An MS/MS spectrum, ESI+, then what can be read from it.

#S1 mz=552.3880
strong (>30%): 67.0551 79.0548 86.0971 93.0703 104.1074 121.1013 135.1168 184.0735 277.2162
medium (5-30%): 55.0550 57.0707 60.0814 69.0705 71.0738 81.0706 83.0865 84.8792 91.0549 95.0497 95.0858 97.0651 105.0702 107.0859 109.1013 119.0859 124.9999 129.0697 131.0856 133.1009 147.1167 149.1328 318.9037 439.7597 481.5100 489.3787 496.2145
Small ions: 149.1328 C11H17+, 147.1167 C11H15+, 135.1168 C10H15+, 133.1009 C10H13+, 131.0856 C10H11+, 129.0697 C10H9+, 121.1013 C9H13+, 119.0859 C9H11+, 109.1013 C8H13+, 107.0859 C8H11+, 105.0702 C8H9+, 104.1074 C5H14NO+, 97.0651 C6H9O+, 95.0858 C7H11+, 95.0497 C6H7O+, 93.0703 C7H9+, 79.0548 C6H7+, 69.0705 C5H9+. Energy setting: 27.5.

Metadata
Study organism: Morus alba
MS platform: Q Exactive
Dataset: Reference metabolome of Morus alba, several tissues, redundant spectra removed
